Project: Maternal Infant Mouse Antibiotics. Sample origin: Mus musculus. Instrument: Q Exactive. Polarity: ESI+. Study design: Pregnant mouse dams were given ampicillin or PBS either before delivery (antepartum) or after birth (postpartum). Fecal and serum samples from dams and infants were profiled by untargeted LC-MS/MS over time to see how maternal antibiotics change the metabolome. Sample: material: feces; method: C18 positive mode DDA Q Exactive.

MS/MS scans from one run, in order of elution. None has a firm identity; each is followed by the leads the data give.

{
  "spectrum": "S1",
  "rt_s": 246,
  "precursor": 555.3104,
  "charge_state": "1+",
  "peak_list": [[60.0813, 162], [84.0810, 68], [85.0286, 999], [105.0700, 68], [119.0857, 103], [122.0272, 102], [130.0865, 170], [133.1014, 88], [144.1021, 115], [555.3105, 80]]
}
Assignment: Ranked ion formulas (unconfirmed): C28H47N2O7S+, score 0.63. Under C28H47N2O7S+: fragment formulas: 144.1021 C7H14NO2+, 133.1014 C10H13+, 130.0865 C6H12NO2+, 122.0272 C3H8NO2S+, 119.0857 C9H11+, 105.0700 C8H9+, 85.0286 C4H5O2+, 84.0810 C5H10N+, 60.0813 C3H10N+.

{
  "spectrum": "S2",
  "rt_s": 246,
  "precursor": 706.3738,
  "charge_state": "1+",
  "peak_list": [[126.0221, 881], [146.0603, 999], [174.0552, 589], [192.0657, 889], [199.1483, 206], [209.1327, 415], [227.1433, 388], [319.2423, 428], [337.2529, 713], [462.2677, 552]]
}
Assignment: Best ion formula, uncertain: C36H56N3O9S+. Estimated probability 0.56.
Peak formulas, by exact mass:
  m/z 126.0221 C2H8NO3S+
  m/z 146.0603 C9H8NO+
  m/z 174.0552 C10H8NO2+
  m/z 192.0657 C10H10NO3+
  m/z 199.1483 C15H19+
  m/z 227.1433 C16H19O+
  m/z 462.2677 C26H40NO4S+

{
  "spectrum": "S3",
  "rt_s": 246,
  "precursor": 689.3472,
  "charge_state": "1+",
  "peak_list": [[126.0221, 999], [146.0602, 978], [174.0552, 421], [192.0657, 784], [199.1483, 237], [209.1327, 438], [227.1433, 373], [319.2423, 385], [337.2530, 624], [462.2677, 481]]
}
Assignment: No annotation.

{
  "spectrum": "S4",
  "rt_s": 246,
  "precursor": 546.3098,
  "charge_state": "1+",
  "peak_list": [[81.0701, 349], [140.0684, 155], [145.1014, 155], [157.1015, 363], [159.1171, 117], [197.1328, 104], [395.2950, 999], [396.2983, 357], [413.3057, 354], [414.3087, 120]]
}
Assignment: Ion C27H48NO8S+, likely [M+NH4]+ of C27H44O8S; structure open.

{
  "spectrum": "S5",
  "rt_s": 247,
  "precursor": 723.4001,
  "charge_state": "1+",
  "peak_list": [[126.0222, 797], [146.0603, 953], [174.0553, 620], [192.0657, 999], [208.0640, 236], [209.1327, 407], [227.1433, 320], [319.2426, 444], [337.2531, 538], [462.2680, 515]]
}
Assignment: No confident match or formula.

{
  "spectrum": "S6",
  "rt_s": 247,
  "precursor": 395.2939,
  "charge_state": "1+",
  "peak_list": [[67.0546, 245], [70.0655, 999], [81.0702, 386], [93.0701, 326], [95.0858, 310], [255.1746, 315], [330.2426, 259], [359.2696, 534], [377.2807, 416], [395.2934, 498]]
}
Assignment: By mass alone: 95.0858 C7H11+, 93.0701 C7H9+, 81.0702 C6H9+, 70.0655 C4H8N+, 67.0546 C5H7+.

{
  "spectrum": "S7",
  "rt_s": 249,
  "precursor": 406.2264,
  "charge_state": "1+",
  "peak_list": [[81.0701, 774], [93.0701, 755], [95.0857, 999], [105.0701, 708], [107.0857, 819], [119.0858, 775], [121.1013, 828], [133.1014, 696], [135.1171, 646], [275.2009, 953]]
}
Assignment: Ranked ion formulas (unconfirmed): C19H36NO6S+, score 0.54. Under C19H36NO6S+: fragments: 275.2009 C18H27O2+, 135.1171 C10H15+, 133.1014 C10H13+, 121.1013 C9H13+, 119.0858 C9H11+, 107.0857 C8H11+, 105.0701 C8H9+, 95.0857 C7H11+, 93.0701 C7H9+, 81.0701 C6H9+.

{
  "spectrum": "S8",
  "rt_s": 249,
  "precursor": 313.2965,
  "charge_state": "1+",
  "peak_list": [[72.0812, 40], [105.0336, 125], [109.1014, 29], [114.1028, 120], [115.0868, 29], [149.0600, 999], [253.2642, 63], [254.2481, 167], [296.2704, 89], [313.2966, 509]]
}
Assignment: Best ion formula, uncertain: C17H37N4O+. Some main peaks are unassigned, so the spectrum may be mixed.

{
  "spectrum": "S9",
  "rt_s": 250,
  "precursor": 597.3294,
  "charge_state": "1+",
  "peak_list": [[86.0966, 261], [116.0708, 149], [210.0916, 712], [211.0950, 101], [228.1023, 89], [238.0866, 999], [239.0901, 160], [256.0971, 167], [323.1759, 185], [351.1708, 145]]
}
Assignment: Best ion formula, uncertain: C32H45N4O7+. This ion alone may not settle the call. Estimated probability 0.78.
Peak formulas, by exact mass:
  m/z 86.0966 C5H12N+
  m/z 116.0708 C5H10NO2+
  m/z 210.0916 C14H12NO+
  m/z 228.1023 C14H14NO2+
  m/z 238.0866 C15H12NO2+
  m/z 256.0971 C15H14NO3+
  m/z 323.1759 C20H23N2O2+
  m/z 351.1708 C21H23N2O3+

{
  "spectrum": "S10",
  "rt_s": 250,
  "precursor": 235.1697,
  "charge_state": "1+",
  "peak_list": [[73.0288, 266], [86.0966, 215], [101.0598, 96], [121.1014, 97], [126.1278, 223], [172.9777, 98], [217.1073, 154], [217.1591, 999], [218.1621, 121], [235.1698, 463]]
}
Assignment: Neutral losses: H2O to 217.1591. By mass alone: 126.1278 C8H16N+, 121.1014 C9H13+, 101.0598 C5H9O2+, 86.0966 C5H12N+, 73.0288 C3H5O2+.

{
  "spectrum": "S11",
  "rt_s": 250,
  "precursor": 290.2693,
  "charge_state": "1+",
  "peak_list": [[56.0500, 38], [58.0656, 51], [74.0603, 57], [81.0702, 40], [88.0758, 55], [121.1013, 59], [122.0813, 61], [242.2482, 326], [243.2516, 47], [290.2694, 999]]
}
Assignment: Best ion formula, uncertain: C16H36NO3+. Estimated probability 0.66.
Peak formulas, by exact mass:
  m/z 56.0500 C3H6N+
  m/z 58.0656 C3H8N+
  m/z 74.0603 C3H8NO+
  m/z 81.0702 C6H9+
  m/z 88.0758 C4H10NO+
  m/z 121.1013 C9H13+ (C7H23NO3 lost)
  m/z 122.0813 C4H12NO3+ (C12H24 lost)
  m/z 242.2482 C15H32NO+ (CH4O2 lost)
  m/z 290.2694 C16H36NO3+ precursor
Ranked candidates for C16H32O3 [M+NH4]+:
  10% 16-hydroxypalmitic acid, O=C(O)CCCCCCCCCCCCCCCO
  90% something else

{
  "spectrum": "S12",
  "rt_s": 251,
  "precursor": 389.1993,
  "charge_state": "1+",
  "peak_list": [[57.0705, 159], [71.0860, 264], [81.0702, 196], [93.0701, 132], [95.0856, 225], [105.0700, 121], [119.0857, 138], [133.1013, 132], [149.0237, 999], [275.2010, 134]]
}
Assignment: Ranked ion formulas (unconfirmed): C19H33O6S+, score 0.19. By mass alone: 133.1013 C10H13+, 119.0857 C9H11+, 105.0700 C8H9+, 95.0856 C7H11+, 93.0701 C7H9+, 81.0702 C6H9+, 71.0860 C5H11+.

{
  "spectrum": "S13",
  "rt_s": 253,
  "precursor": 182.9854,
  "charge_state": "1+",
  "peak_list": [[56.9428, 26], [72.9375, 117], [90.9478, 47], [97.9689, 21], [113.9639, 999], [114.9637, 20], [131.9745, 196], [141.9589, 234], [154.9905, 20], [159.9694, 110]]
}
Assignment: Reads as inorganic or metal-containing ion. Estimated probability 0.80.

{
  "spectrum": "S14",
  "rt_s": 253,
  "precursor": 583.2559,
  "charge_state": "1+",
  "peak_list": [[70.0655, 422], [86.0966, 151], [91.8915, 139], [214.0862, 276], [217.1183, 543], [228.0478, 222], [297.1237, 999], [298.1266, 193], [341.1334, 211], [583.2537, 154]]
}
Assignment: Best ion formula, uncertain: C33H35N4O6+. Estimated probability 0.57.
Peak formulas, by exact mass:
  m/z 70.0655 C4H8N+
  m/z 86.0966 C5H12N+
  m/z 214.0862 C13H12NO2+
  m/z 217.1183 C9H17N2O4+
  m/z 297.1237 C17H17N2O3+
  m/z 341.1334 C27H17+
  m/z 583.2537 C33H35N4O6+ precursor

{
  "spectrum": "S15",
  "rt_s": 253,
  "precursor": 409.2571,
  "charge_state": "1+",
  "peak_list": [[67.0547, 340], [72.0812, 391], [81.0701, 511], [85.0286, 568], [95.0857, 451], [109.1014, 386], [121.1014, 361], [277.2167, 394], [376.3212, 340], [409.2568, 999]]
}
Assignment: By mass alone: 121.1014 C9H13+, 109.1014 C8H13+, 95.0857 C7H11+, 85.0286 C4H5O2+, 81.0701 C6H9+, 72.0812 C4H10N+, 67.0547 C5H7+.
